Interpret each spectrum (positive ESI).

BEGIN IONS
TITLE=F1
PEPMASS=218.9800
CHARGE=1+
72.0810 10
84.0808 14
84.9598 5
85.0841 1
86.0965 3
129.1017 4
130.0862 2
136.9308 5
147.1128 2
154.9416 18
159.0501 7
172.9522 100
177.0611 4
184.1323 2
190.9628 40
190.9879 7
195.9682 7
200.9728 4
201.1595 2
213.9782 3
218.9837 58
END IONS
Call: Probably not a sample metabolite as such: iron adduct ion, FeC3H10NO5Na+. Estimated probability 0.63. Retention 0.2 min.

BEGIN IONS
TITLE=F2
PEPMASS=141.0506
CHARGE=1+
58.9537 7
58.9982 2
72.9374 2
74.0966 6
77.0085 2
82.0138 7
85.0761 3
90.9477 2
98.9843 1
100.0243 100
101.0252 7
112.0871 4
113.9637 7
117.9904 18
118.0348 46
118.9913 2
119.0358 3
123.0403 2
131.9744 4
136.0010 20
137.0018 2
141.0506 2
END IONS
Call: Probably not a sample metabolite as such: magnesium adduct ion, MgC4H9N2O2+. Estimated probability 0.52. Retention 0.2 min.

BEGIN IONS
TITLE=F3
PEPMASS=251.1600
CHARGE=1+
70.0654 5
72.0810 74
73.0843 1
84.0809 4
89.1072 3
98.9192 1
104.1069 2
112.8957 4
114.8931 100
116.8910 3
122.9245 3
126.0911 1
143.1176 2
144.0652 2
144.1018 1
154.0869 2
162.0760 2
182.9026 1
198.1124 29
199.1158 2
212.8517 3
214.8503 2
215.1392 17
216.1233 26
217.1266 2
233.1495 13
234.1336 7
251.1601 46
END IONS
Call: Likely formula C10H22N2O5 ([M+H]+, ion C10H23N2O5+). Estimated probability 0.98. Retention 0.2 min.
Candidates for C10H22N2O5 [M+H]+, with the chance of each: NCCCCNCC(=O)C(O)C(O)C(O)CO (in silico) (0.08); NCCCCNCC1(O)OCC(O)C(O)C1O (in silico) (0.05); NCCCCNCC1(O)OC(CO)C(O)C1O (in silico) (0.04); none of these (0.83)
Peak formulas, by exact mass: 70.0654: C4H8N+; 72.0810: C4H10N+; 84.0809: C5H10N+; 198.1124: C10H16NO3+ loss of 2 H2O + NH3; 215.1392: C10H19N2O3+ loss of 2 H2O; 216.1233: C10H18NO4+ loss of H2O + NH3; 233.1495: C10H21N2O4+ loss of H2O; 234.1336: C10H20NO5+ loss of NH3; 251.1601: C10H23N2O5+ precursor

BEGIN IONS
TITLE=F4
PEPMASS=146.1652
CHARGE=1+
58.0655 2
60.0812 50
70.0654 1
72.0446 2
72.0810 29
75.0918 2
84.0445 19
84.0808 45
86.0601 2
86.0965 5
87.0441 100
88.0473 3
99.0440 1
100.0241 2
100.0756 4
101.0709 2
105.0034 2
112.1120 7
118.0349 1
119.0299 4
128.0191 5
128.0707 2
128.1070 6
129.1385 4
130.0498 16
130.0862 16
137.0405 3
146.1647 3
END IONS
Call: Composition C7H20N3+; not identified further. Some main peaks are unassigned, so the spectrum may be mixed. Retention 0.2 min.

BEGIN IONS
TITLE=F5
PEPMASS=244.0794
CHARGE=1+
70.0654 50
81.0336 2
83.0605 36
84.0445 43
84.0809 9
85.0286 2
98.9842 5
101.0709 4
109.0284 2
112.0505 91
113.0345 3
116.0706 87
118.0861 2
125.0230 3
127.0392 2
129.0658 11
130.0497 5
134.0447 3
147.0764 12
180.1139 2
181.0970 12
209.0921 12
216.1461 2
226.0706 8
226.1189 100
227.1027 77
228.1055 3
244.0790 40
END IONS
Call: Ion formula probably C8H15NNaO6+. Retention 0.3 min.

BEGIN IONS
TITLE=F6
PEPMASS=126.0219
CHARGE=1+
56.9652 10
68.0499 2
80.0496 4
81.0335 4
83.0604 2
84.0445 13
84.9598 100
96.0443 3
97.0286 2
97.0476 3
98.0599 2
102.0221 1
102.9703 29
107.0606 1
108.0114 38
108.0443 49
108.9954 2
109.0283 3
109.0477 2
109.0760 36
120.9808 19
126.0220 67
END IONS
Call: Taurine, NCCS(=O)(=O)O; C2H7NO3S, [M+H]+. No standard was run. Some main peaks are unassigned, so the spectrum may be mixed. Retention 0.3 min.

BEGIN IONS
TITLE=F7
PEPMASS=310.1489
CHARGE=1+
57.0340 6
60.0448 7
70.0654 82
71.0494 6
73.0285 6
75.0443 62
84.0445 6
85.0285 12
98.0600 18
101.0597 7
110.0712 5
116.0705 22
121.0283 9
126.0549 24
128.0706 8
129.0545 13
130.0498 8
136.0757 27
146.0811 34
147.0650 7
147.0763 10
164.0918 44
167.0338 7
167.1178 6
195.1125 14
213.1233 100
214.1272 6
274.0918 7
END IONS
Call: Likely formula C12H23NO8 ([M+H]+, ion C12H24NO8+). Estimated probability 0.75. Retention 0.4 min.
Peak formulas, by exact mass: 57.0340: C3H5O+; 60.0448: C2H6NO+; 70.0654: C4H8N+; 71.0494: C4H7O+; 73.0285: C3H5O2+; 75.0443: C3H7O2+; 84.0445: C4H6NO+; 85.0285: C4H5O2+; 98.0600: C5H8NO+; 101.0597: C5H9O2+; 116.0705: C5H10NO2+; 121.0283: C7H5O2+; 126.0549: C6H8NO2+; 128.0706: C6H10NO2+; 129.0545: C6H9O3+; 130.0498: C5H8NO3+; 136.0757: C8H10NO+; 146.0811: C6H12NO3+; 147.0650: C6H11O4+; 164.0918: C6H14NO4+; 167.0338: C8H7O4+

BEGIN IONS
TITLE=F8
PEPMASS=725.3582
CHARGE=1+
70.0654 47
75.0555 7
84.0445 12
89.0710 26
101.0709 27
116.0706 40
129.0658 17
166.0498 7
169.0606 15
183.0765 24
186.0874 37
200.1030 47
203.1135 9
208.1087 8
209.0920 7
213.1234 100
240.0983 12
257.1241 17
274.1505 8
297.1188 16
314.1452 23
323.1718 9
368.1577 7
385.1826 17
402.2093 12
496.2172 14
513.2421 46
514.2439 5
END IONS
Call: By mass alone: 169.0606 C7H9N2O3+, 129.0658 C5H9N2O2+, 116.0706 C5H10NO2+, 101.0709 C4H9N2O+, 89.0710 C3H9N2O+, 84.0445 C4H6NO+, 75.0555 C2H7N2O+, 70.0654 C4H8N+. Commonly read as 70.0654 (proline immonium), though other structures fit. No formula scored well. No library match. Retention 0.5 min.

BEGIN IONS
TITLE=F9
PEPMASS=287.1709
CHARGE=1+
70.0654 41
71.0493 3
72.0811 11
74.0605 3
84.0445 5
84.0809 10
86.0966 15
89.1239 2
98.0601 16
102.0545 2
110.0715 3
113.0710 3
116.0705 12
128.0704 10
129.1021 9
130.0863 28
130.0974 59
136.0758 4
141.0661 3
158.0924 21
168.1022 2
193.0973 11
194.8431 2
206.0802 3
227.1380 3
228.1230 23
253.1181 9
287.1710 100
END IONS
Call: Ion formula probably C12H23N4O4+. Estimated probability 0.53. Retention 0.6 min.
Peak formulas, by exact mass: 70.0654: C4H8N+; 71.0493: C4H7O+; 72.0811: C4H10N+; 74.0605: C3H8NO+; 84.0445: C4H6NO+; 84.0809: C5H10N+; 86.0966: C5H12N+; 98.0601: C5H8NO+; 110.0715: C5H8N3+; 113.0710: C5H9N2O+; 116.0705: C5H10NO2+; 128.0704: C6H10NO2+; 129.1021: C6H13N2O+; 130.0863: C6H12NO2+; 130.0974: C5H12N3O+; 136.0758: C8H10NO+; 141.0661: C6H9N2O2+; 158.0924: C6H12N3O2+; 168.1022: C9H14NO2+; 193.0973: C10H13N2O2+ loss of C2H10N2O2; 227.1380: C11H19N2O3+ loss of CH4N2O; 228.1230: C11H18NO4+ loss of CH5N3; 287.1710: C12H23N4O4+ precursor

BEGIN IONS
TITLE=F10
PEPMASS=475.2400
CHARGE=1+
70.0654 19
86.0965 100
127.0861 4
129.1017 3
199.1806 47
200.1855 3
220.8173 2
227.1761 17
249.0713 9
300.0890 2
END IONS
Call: Ion formula probably C20H35N4O9+. Estimated probability 0.72. Retention 0.8 min.
Peak formulas, by exact mass: 70.0654: C4H8N+; 86.0965: C5H12N+; 199.1806: C11H23N2O+; 227.1761: C12H23N2O2+; 249.0713: C8H13N2O7+

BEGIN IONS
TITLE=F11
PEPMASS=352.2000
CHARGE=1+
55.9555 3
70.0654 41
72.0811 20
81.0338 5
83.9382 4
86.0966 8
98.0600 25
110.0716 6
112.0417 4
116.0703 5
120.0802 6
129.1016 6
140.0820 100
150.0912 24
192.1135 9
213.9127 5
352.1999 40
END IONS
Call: By mass alone: 120.0802 C8H10N+, 86.0966 C5H12N+, 81.0338 C5H5O+, 72.0811 C4H10N+, 70.0654 C4H8N+. Commonly read as 70.0654 (proline immonium), though other structures fit. Formula candidates: C21H26N3O2+ (score 0.09, explains 86%). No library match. Retention 0.9 min.

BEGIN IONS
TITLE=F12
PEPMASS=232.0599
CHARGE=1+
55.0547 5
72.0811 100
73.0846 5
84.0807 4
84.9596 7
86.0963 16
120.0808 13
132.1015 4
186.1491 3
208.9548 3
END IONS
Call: By mass alone: 120.0808 C8H10N+, 72.0811 C4H10N+, 55.0547 C4H7+. Formula candidates: C12H10NO4+ (score 0.78, explains 55%). The first would be C12H9NO4 as [M+H]+. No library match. Retention 1.0 min.

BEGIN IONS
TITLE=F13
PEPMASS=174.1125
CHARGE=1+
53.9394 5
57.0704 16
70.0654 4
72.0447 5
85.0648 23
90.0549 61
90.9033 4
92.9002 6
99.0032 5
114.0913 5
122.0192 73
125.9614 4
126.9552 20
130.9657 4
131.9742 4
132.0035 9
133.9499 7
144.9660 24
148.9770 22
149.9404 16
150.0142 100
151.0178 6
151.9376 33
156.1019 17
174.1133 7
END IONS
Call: Likely formula C8H15NO3 ([M+H]+, ion C8H16NO3+). Some main peaks are unassigned, so the spectrum may be mixed. Retention 1.2 min.

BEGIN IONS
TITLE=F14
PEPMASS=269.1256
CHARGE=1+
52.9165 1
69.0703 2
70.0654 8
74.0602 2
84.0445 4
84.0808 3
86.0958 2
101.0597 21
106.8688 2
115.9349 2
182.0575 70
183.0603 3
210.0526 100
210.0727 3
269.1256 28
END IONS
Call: Ion formula probably C11H22KN2O3+. This ion alone may not settle the call. Estimated probability 0.59. Retention 1.2 min.
Peak formulas, by exact mass: 70.0654: C4H8N+; 84.0445: C4H6NO+; 101.0597: C5H9O2+; 182.0575: C7H13KNO2+ loss of C4H9NO; 210.0526: C8H13KNO3+ loss of C3H9N; 269.1256: C11H22KN2O3+ precursor

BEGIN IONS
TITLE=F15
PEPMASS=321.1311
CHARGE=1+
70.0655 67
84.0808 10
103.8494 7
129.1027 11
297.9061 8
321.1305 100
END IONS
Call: By mass alone: 129.1027 C6H13N2O+, 84.0808 C5H10N+, 70.0655 C4H8N+. Commonly read as 84.0808 (lysine or pipecolate immonium), 70.0655 (proline immonium), though other structures fit. No formula scored well. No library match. Retention 1.4 min.

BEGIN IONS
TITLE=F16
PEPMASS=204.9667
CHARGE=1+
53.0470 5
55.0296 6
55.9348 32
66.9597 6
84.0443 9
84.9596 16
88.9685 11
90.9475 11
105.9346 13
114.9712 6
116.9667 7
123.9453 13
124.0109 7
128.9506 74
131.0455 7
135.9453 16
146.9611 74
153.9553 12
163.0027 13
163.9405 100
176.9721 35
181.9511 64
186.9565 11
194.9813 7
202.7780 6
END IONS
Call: Likely inorganic or metal-containing ion. Estimated probability 0.80. Retention 1.7 min.

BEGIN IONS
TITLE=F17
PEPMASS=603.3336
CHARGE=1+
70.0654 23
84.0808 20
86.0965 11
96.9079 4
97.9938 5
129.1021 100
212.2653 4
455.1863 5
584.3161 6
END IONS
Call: Ion formula probably C30H45N6O7+. The selected precursor is its M+2 isotope peak. Estimated probability 0.69. Retention 1.8 min.

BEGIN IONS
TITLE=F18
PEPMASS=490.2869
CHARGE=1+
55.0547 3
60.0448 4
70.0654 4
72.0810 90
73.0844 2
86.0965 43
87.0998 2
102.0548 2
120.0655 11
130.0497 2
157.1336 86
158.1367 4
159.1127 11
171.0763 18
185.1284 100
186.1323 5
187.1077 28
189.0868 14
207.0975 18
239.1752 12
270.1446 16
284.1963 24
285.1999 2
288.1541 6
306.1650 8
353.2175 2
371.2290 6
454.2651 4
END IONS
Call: By mass alone: 171.0763 C7H11N2O3+, 120.0655 C4H10NO3+, 86.0965 C5H12N+, 72.0810 C4H10N+. Commonly read as 86.0965 (leucine or isoleucine immonium), though other structures fit. Formula candidates: C21H40N5O8+ (score 0.11, explains 97%). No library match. Retention 2.0 min.

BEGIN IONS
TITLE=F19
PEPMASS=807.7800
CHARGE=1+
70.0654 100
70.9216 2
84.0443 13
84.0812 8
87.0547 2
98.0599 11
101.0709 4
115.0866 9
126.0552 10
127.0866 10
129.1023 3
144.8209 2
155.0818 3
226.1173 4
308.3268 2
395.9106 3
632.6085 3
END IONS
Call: By mass alone: 126.0552 C6H8NO2+, 115.0866 C5H11N2O+, 84.0812 C5H10N+, 84.0443 C4H6NO+, 70.0654 C4H8N+. Commonly read as 70.0654 (proline immonium), though other structures fit. No formula scored well. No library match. Retention 2.7 min.

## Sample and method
Organism: Homo sapiens
Acquired on: Q Exactive
Preparation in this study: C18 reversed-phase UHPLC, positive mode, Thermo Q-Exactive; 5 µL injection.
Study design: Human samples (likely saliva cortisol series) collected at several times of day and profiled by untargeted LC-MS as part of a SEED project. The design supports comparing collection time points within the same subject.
This injection: method: C18 reversed-phase, positive mode, Q Exactive; time: waking
Title: SEED - - part 1 Jan 2018
Tags: SEED, Human
